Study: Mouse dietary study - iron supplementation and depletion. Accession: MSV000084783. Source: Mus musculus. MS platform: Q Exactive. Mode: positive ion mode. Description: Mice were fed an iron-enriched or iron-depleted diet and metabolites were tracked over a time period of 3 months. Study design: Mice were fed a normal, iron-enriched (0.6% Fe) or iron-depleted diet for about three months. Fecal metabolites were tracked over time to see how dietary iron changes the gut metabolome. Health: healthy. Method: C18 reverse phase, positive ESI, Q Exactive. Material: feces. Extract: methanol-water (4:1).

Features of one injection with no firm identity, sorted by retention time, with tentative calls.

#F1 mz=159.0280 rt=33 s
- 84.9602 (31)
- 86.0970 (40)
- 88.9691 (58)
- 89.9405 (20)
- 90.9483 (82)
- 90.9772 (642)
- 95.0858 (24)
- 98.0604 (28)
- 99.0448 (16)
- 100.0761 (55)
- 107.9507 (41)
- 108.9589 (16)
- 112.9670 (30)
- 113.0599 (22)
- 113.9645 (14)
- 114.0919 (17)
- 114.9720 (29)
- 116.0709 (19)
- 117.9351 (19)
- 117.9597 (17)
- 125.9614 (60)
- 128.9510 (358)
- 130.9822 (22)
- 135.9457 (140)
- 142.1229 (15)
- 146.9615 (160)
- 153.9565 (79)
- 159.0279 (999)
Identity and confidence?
Reads as inorganic or metal-containing ion.

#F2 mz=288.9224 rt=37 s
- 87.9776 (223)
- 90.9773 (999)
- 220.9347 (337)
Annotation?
Reads as inorganic or metal-containing ion. This scan alone may not settle the call.

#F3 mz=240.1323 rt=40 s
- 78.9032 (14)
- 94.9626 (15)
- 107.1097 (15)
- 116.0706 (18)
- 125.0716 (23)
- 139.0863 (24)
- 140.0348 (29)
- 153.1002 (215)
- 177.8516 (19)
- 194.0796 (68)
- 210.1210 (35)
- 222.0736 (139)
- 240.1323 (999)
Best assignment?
By mass alone: 116.0706 C5H10NO2+.

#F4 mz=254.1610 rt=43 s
- 84.9601 (40)
- 90.9770 (19)
- 98.0605 (31) = C5H8NO+
- 125.0708 (25) = C6H9N2O+
- 137.0457 (20)
- 138.0493 (24)
- 166.1341 (51) = C9H16N3+
- 167.1178 (122) = C9H15N2O+
- 194.1291 (451) = C10H16N3O+
- 195.1131 (564) = C10H15N2O2+
- 196.1331 (43)
- 208.0604 (33)
- 212.1400 (16)
- 212.9474 (59)
- 220.1083 (36)
- 230.9581 (54)
- 236.0579 (12)
- 236.0909 (22)
- 237.1352 (63) = C11H17N4O2+
- 254.1608 (999) = precursor
Identity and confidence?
[M+H]+ of C11H19N5O2; a weak lead is Verpacamide A, NC(N)=NCCCC1NC(=O)C2CCCN2C1=O or something close to it.
Structure candidates for C11H19N5O2 [M+H]+, most likely first: Verpacamide A, NC(N)=NCCCC1NC(=O)C2CCCN2C1=O (0.58); none of these (0.42)

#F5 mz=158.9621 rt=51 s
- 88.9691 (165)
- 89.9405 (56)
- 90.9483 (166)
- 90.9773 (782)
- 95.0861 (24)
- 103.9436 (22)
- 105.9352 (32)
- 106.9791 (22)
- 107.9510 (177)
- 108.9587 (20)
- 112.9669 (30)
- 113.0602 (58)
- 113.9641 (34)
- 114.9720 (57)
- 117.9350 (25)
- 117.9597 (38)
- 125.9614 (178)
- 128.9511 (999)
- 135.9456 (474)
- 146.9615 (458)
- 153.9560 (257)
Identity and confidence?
Reads as inorganic or metal-containing ion.

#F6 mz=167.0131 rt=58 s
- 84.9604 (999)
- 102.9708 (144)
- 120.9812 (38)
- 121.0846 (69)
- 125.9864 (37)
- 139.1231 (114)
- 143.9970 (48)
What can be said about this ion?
Reads as inorganic or metal-containing ion.

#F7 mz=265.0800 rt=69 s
- 75.0766 (45)
- 87.9893 (44)
- 128.9539 (116)
- 139.0368 (81) = C5H8NaO3+
- 149.0323 (783) = C5H6N2NaO2+
- 265.0800 (999) = precursor
What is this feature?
[M+Na]+ of C10H14N2O5; best candidate, uncertain: Thymidine, Cc1cn(C2CC(O)C(CO)O2)c(=O)[nH]c1=O. This scan alone may not settle the call.
Structure candidates for C10H14N2O5 [M+Na]+, most likely first: Thymidine, Cc1cn(C2CC(O)C(CO)O2)c(=O)[nH]c1=O (0.63); Cc1cn(C2OCC(O)C2CO)c(=O)nc1O (0.04); none of these (0.33)

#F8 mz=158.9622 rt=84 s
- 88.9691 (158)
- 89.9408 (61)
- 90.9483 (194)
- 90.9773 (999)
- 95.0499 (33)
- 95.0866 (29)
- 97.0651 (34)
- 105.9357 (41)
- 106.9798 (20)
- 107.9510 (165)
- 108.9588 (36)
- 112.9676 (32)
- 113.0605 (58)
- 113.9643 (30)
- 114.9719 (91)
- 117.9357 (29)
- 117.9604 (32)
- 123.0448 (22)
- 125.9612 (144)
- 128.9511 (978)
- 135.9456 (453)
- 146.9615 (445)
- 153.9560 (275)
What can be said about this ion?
Reads as inorganic or metal-containing ion.

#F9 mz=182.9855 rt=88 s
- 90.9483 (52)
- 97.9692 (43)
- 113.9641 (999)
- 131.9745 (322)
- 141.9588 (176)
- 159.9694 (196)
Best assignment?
Reads as inorganic or metal-containing ion.

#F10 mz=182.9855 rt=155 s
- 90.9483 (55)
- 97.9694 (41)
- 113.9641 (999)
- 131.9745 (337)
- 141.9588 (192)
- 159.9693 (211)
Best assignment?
Reads as inorganic or metal-containing ion.

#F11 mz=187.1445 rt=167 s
- 79.0550 (41) = C6H7+
- 81.0704 (22) = C6H9+
- 82.0657 (14) = C5H8N+
- 84.9601 (16)
- 86.9564 (9)
- 90.9482 (23)
- 95.0862 (8)
- 105.9353 (27)
- 107.0863 (34) = C8H11+
- 109.1017 (9)
- 113.9642 (15)
- 116.9521 (8)
- 118.9429 (14)
- 119.9759 (8)
- 123.0805 (20) = C8H11O+
- 123.9455 (26)
- 124.1125 (150) = C8H14N+
- 128.9509 (22)
- 134.9627 (8)
- 135.9460 (11)
- 146.9614 (16)
- 152.1073 (74) = C9H14NO+
- 153.9558 (12)
- 163.9402 (51)
- 169.0462 (8)
- 169.1338 (113) = C9H17N2O+
- 170.1178 (247) = C9H16NO2+
- 181.9504 (32)
- 187.1443 (999) = precursor
Identity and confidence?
Likely formula C9H18N2O2 ([M+H]+, ion C9H19N2O2+).

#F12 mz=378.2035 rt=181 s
- 91.0547 (37)
- 100.0764 (101) = C5H10NO+
- 114.0553 (38)
- 116.0710 (554) = C5H10NO2+
- 119.0498 (40) = C8H7O+
- 121.0646 (20)
- 136.0759 (999) = C8H10NO+
- 147.0444 (130) = C9H7O2+
- 217.1336 (71) = C13H17N2O+
- 218.1175 (56) = C13H16NO2+
- 235.1450 (44) = C13H19N2O2+
- 246.1126 (199) = C14H16NO3+
- 262.1081 (38)
- 263.1392 (780) = C14H19N2O3+
- 279.1344 (372) = C14H19N2O4+
- 361.1766 (39)
- 378.2062 (125) = precursor
Best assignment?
[M+H]+ of C19H27N3O5; a weak lead is Val-Tyr-Pro, CC(C)C(N)C(=O)NC(Cc1ccc(O)cc1)C(=O)N1CCCC1C(=O)O or something close to it. Likely class: Carboxylic acids and derivatives.
Structure candidates for C19H27N3O5 [M+H]+, most likely first: Val-Tyr-Pro, CC(C)C(N)C(=O)NC(Cc1ccc(O)cc1)C(=O)N1CCCC1C(=O)O (0.13); NCCCCC(=O)NC(Cc1ccc(O)cc1)C(=O)N1CCCC1C(=O)O (in silico) (0.11); Tyr-Val-Pro, CC(C)C(NC(=O)C(N)Cc1ccc(O)cc1)C(=O)N1CCCC1C(=O)O (0.07); none of these (0.69)

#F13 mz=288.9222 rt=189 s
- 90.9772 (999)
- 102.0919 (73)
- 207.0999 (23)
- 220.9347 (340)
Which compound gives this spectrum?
Reads as inorganic or metal-containing ion.

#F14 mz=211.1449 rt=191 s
- 81.0452 (28)
- 95.0610 (30)
- 165.1388 (98) = C10H17N2+
- 193.1339 (999) = C11H17N2O+
- 211.1444 (977) = precursor
Identity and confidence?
[M+H]+ of C11H18N2O2; best candidate, uncertain: 8-(1H-imidazol-5-yl)octanoic acid, O=C(O)CCCCCCCc1cnc[nH]1.
Structure candidates for C11H18N2O2 [M+H]+, most likely first: 8-(1H-imidazol-5-yl)octanoic acid, O=C(O)CCCCCCCc1cnc[nH]1 (0.53); none of these (0.47)

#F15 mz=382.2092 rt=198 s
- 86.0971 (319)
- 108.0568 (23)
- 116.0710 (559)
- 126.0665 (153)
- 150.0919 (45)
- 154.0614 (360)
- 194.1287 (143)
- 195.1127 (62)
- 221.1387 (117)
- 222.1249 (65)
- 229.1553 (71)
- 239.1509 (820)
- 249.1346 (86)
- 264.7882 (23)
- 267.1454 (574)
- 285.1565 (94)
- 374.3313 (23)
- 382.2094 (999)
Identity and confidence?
By mass alone: 154.0614 C6H8N3O2+, 126.0665 C5H8N3O+, 116.0710 C5H10NO2+, 86.0971 C5H12N+. Possible markers: 86.0971 (leucine or isoleucine immonium). Candidate ion formulas, none certain: C17H28N5O5+ (score 0.17, explains 96%).
